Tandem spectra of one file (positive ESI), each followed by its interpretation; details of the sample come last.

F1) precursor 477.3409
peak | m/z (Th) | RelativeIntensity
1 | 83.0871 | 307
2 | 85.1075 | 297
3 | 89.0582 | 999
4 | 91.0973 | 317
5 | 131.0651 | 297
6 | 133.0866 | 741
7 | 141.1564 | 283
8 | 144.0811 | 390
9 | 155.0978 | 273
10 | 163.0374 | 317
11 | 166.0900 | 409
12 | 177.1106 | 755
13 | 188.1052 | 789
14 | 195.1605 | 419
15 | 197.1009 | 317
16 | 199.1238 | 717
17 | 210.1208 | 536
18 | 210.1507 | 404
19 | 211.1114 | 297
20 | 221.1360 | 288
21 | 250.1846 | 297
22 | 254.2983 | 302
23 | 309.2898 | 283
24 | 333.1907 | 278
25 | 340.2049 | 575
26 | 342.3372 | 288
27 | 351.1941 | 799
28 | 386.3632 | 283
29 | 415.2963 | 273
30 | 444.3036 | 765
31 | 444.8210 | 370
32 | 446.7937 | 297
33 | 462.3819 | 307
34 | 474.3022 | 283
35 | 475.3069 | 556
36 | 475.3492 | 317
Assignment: Best ion formula, uncertain: C25H49O8+. Some main peaks are unassigned, so the spectrum may be mixed. Eluted at 8.5 min.

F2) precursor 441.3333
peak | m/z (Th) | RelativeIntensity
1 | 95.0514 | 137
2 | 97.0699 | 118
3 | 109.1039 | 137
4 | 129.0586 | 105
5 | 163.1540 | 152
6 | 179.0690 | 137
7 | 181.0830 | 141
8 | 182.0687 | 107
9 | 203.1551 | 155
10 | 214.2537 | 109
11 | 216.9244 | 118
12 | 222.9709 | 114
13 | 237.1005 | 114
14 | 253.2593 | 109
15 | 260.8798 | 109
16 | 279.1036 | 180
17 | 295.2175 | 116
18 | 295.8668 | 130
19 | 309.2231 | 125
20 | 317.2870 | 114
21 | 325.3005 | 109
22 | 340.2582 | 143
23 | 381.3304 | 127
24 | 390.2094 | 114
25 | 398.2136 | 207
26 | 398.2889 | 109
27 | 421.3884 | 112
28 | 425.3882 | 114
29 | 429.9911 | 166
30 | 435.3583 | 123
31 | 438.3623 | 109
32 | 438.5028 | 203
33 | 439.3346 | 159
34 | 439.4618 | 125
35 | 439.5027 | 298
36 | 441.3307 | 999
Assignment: Best ion formula, uncertain: C24H50KO4+. Another ion of the same compound would help confirm this. Some main peaks are unassigned, so the spectrum may be mixed. Eluted at 8.8 min.

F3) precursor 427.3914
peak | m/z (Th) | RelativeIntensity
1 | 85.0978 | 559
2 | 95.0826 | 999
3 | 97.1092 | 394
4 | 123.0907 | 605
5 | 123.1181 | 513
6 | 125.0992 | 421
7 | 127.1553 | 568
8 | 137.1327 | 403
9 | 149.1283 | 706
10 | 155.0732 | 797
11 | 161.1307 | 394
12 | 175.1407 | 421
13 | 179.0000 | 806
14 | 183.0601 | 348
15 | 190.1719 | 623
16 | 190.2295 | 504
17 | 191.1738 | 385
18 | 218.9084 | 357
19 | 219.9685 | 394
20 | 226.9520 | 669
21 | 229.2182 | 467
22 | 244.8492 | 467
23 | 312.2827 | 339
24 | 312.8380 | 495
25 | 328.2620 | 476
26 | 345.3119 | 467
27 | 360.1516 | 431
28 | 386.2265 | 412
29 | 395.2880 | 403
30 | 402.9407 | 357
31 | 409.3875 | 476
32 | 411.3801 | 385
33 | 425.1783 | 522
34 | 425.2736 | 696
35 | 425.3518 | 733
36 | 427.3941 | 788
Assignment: Best ion formula, uncertain: C30H51O+. Some main peaks are unassigned, so the spectrum may be mixed. Eluted at 9.4 min.

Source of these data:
Organism or sample type: Homo sapiens
Acquired on: maXis
Extract: ethanol-water (1:1)
Clinical group: healthy
Method: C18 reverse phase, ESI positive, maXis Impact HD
Material: skin swab, palm
Data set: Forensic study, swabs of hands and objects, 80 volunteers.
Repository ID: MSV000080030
